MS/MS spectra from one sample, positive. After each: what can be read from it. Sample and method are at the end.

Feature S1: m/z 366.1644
84.041   11 C2H7NNaO+
103.054   11 C8H7+
115.087   15
120.044   11 C7H6NO+
120.080   100 C8H10N+
121.084   14
127.087   17 C6H11N2O+
129.103   28
130.049   19 C5H8NO3+
144.077   10
146.095   13
148.059   10
157.098   11
166.085   45 C9H12NO2+
176.059   14
178.073   12 C9H10N2O2+•
184.060   15 C8H10NO4+ loss of C7H15N2NaO2
185.130   18
186.091   16 C12H12NO+ loss of C3H13N2NaO5
217.131   35 C11H18N2NaO+ loss of C4H7NO5
219.142   10
249.127   15
278.103   15 C14H16NO5+ loss of CH9N2NaO
295.093   31
295.125   22 C12H20N2NaO5+ loss of C3H5NO
299.093   29
300.091   11
327.119   16
Interpretation: Best ion formula, uncertain: C15H25N3NaO6+. A better scan would help confirm this. tR 2.1 min.

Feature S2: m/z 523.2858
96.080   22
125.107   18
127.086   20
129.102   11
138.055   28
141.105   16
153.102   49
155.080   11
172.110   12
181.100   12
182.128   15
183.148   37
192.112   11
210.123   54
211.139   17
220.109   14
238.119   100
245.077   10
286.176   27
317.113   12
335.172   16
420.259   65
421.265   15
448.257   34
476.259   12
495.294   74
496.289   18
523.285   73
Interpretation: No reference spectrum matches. No confident formula. By mass alone: 153.102 C8H13N2O+, 125.107 C7H13N2+, 96.080 C6H10N+. tR 2.1 min.

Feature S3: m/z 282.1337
97.030   4
110.071   6
113.060   13 C6H9O2+ loss of C8H11NO3
116.069   38 C5H10NO2+ loss of C9H10O3
117.073   6
120.082   5
125.023   8 C6H5O3+ loss of C8H15NO2
167.071   100 C9H11O3+ loss of C5H9NO2
168.075   13
171.089   6
214.096   5
Interpretation: Ion C14H20NO5+, likely [M+H]+ of C14H19NO5; structure open. tR 2.1 min.

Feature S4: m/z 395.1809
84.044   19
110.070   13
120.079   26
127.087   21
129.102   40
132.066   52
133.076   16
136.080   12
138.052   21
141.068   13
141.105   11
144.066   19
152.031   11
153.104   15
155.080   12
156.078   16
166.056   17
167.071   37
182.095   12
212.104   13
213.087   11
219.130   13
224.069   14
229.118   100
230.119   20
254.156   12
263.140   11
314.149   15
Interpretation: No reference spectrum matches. No confident formula. By mass alone: 144.066 C6H10NO3+, 133.076 C8H9N2+, 132.066 C5H10NO3+, 129.102 C6H13N2O+, 127.087 C6H11N2O+, 110.070 C5H8N3+, 84.044 C4H6NO+. tR 2.2 min.

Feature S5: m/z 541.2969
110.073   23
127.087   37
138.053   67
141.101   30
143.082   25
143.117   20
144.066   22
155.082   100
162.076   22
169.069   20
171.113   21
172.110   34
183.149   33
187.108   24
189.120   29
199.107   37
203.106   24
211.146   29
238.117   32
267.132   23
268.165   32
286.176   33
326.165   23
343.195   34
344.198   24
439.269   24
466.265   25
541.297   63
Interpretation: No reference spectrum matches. No confident formula. Mass differences fit C2H5NO2 to 466.265. By mass alone: 127.087 C6H11N2O+. tR 2.2 min.

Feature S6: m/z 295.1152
84.044   4 C4H6NO+
84.080   6 C5H10N+
110.070   4
119.036   13 C7H5NO+•
120.041   4
129.102   15
130.050   5 C5H8NO3+ loss of C6H7N5O
136.062   100 C5H6N5+ loss of C6H9NO4
137.046   4 C5H5N4O+ loss of C6H10N2O3
137.064   9
162.041   62 C6H4N5O+ loss of C5H11NO3
163.048   5
Interpretation: Ion C11H15N6O4+, likely [M+H]+ of C11H14N6O4; structure open. A better scan would help confirm this. tR 2.3 min.
Chance of each structure for C11H14N6O4 [M+H]+: 0.17 COC(=O)C(NC(=O)Nc1ncnc2nc[nH]c12)C(C)O (in silico); 0.83 something else

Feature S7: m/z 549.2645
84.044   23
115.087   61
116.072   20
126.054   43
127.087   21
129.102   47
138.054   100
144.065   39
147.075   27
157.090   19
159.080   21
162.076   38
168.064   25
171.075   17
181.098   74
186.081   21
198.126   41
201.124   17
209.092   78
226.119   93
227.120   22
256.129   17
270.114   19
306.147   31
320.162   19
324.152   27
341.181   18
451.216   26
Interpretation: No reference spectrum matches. No confident formula. By mass alone: 147.075 C5H11N2O3+, 144.065 C6H10NO3+, 127.087 C6H11N2O+, 115.087 C5H11N2O+, 84.044 C4H6NO+. tR 2.3 min.

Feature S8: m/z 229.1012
125.071   55 C6H9N2O+ loss of C4H8OS
126.072   5
153.102   11 C8H13N2O+ loss of C2H4OS
181.098   100 C9H13N2O2+ loss of CH4S
182.100   14
Interpretation: [M+H]+ of C10H16N2O2S; a weak lead is cyclo(methionylpropyl), CSCCC1NC(=O)C2CCCN2C1=O or something close to it. tR 2.3 min.
Chance of each structure for C10H16N2O2S [M+H]+: 0.59 cyclo(methionylpropyl), CSCCC1NC(=O)C2CCCN2C1=O; 0.41 something else

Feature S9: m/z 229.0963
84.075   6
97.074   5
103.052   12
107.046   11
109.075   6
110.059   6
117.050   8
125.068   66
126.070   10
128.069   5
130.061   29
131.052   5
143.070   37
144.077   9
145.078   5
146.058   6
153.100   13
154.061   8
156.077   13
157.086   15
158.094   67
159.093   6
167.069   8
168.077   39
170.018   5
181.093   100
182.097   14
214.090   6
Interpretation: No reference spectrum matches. No confident formula. Mass differences fit CH4S to 181.093. By mass alone: 157.086 C8H13O3+, 109.075 C6H9N2+. tR 2.4 min.

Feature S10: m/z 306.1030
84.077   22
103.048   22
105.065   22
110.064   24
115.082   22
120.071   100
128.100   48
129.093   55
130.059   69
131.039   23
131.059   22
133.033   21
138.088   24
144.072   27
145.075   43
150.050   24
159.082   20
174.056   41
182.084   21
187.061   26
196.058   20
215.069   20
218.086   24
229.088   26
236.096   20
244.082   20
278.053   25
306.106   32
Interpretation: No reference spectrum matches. No confident formula. By mass alone: 145.075 C9H9N2+, 105.065 C3H9N2O2+. tR 3.4 min.

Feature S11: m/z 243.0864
96.081   8
103.053   12 C8H7+ loss of C4H4N4O2
117.059   17
118.070   12
129.108   8
130.065   32 C9H8N+ loss of C3H3N3O2
131.070   9
132.038   8
135.084   8
141.069   8
141.101   10
143.071   12
144.080   92 C10H10N+ loss of C2HN3O2
145.077   31
154.072   9
157.066   9
170.070   35 C10H8N3+ loss of C2H3NO2
171.061   9
172.086   100 C10H10N3+ loss of C2HNO2
190.096   11
191.110   9
196.064   10
198.066   87 C11H8N3O+ loss of CH3NO
199.065   16
200.081   19 C11H10N3O+ loss of HNCO
215.076   15
216.074   45
243.084   44
Interpretation: Tentatively lumichrome, Cc1cc2nc3[nH]c(=O)[nH]c(=O)c3nc2cc1C (C12H10N4O2, [M+H]+). Likely class: Pteridines and derivatives. tR 3.5 min.
Chance of each structure for C12H10N4O2 [M+H]+: 0.56 lumichrome, Cc1cc2nc3[nH]c(=O)[nH]c(=O)c3nc2cc1C; 0.44 something else

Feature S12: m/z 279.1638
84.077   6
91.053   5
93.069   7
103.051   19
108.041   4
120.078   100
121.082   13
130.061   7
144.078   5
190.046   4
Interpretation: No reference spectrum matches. No confident formula. tR 3.7 min.

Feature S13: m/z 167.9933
77.039   5 C6H5+ phenyl
82.082   5
84.959   14
90.033   7 C6H4N+ loss of CH2S2
91.055   4
92.052   4
97.074   7
102.882   5
103.052   6
104.050   4
108.003   18 C6H4S+•
109.011   15
109.070   4
110.019   17 C6H6S+•
121.075   5
122.025   5
122.062   7
122.100   4
124.021   30 C6H6NS+ loss of CS
125.023   7
134.002   12
134.093   4
135.014   100 C7H5NS+•
136.021   24 C7H6NS+ loss of S
137.011   11
139.121   6
142.981   5
167.993   62 precursor
Interpretation: Likely 2-Mercaptobenzothiazole, Sc1nc2ccccc2s1 (C7H5NS2, [M+H]+). Likely class: Benzothiazoles. A better scan would help confirm this. tR 4.0 min.
Chance of each structure for C7H5NS2 [M+H]+: 0.86 2-Mercaptobenzothiazole, Sc1nc2ccccc2s1; 0.14 something else

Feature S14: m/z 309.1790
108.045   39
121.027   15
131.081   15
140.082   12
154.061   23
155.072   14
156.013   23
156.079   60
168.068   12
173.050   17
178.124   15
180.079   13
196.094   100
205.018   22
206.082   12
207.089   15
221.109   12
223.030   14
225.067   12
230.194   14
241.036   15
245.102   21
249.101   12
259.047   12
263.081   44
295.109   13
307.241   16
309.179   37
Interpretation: Best ion formula, uncertain: C14H26N2NaO4+. This ion alone may not settle the call. tR 4.2 min.

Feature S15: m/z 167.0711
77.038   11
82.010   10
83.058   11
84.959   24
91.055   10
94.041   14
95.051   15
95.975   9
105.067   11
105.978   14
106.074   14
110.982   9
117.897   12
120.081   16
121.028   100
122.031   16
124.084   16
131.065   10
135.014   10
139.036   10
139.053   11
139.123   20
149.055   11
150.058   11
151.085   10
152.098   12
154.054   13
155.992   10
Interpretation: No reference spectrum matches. No confident formula. Mass differences fit C2H6O to 121.028. By mass alone: 91.055 C7H7+, 77.038 C6H5+. tR 4.2 min.

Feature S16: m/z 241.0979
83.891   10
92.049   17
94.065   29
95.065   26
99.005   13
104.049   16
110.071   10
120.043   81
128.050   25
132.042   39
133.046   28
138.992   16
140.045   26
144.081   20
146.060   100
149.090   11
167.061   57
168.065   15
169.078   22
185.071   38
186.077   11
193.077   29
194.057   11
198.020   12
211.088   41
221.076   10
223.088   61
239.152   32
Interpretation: Best ion formula, uncertain: C14H13N2O2+. A better scan would help confirm this. tR 4.3 min.

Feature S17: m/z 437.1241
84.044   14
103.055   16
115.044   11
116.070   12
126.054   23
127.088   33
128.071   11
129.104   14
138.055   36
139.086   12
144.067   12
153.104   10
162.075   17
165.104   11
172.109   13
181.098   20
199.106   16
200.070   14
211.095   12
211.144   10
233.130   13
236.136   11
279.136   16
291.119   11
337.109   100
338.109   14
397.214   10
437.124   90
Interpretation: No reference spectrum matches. No confident formula. By mass alone: 138.055 C7H8NO2+, 128.071 C6H10NO2+, 116.070 C5H10NO2+, 84.044 C4H6NO+. tR 4.3 min.

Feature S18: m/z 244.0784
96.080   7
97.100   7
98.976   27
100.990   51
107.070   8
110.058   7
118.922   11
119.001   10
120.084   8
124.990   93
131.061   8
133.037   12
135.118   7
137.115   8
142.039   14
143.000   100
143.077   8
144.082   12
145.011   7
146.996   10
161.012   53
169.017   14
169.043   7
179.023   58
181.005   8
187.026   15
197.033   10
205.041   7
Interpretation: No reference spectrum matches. No confident formula. By mass alone: 107.070 C4H11O3+. tR 4.6 min.

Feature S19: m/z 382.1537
182.050   100 C6H8N5S+
183.051   7
184.046   7 C5H6N5O3+ loss of C11H18OS
194.050   29 C7H8N5S+ loss of C9H16O4
250.112   65 C11H16N5S+ (*n1cnc2c(NCC=C(C)C)nc(SC)nc21)
251.114   10
382.153   5 precursor
Interpretation: Likely CSc1nc(NCC=C(C)C)c2ncn(C3OC(CO)C(O)C3O)c2n1 (C16H23N5O4S, [M+H]+). Likely class: Purine nucleosides. tR 4.6 min.
Chance of each structure for C16H23N5O4S [M+H]+: 0.74 CSc1nc(NCC=C(C)C)c2ncn(C3OC(CO)C(O)C3O)c2n1; 0.26 something else

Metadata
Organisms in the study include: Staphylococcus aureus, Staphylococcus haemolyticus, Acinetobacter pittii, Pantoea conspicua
Acquired on: maXis
Preparation in this study: 50% MeOH extraction of bacterial isolates; C18 reversed-phase UHPLC, Bruker maXis Impact QTOF, positive mode LC-MS/MS, 5 uL injection.
Sample metadata: method: C18 reversed phase, positive mode, maXis Impact; extract: 50% methanol; material: bacterial isolate extract
Data set: Metabolome vs Metagenome Project
